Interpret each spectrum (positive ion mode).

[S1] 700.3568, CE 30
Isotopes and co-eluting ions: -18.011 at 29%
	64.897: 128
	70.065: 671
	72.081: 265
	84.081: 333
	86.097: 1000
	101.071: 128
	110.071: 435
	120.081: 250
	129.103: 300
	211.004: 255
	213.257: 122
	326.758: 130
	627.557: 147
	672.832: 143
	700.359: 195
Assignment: Fragments with one fitting formula: 129.103 C6H13N2O+, 120.081 C8H10N+, 110.071 C5H8N3+, 101.071 C4H9N2O+, 86.097 C5H12N+, 84.081 C5H10N+, 72.081 C4H10N+, 70.065 C4H8N+. Often a marker: 120.081 (phenylalanine immonium), 110.071 (histidine immonium), 86.097 (leucine or isoleucine immonium); isomers are possible. Eluted at 10.1 min.

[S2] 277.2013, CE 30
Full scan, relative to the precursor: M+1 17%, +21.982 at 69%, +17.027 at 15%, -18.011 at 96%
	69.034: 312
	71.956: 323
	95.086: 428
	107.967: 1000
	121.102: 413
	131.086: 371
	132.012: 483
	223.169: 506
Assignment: C14H29O5+; most likely C14H28O5 as [M+H]+. No structure assigned. A better scan would help confirm this. (p = 0.93). Eluted at 10.1 min.
Peak assignments: m/z 223.169 C14H23O2+ (loss of 3 H2O) | m/z 131.086 C10H11+ | m/z 121.102 C9H13+ | m/z 95.086 C7H11+ | m/z 69.034 C4H5O+

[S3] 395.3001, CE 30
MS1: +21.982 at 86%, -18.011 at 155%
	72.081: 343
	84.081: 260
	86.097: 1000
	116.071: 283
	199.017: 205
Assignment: Fragments with one fitting formula: 116.071 C5H10NO2+, 84.081 C5H10N+, 72.081 C4H10N+. Often a marker: 84.081 (lysine or pipecolate immonium); isomers are possible. Eluted at 10.2 min.

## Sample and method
Instrument: Thermo Q Exactive Orbitrap
Run details: run type: pooled QC; material: Feces; chromatography: Reversed phase; Thermo Hypersil GOLD aQ (100 x 2.1mm,1.9um)
Project: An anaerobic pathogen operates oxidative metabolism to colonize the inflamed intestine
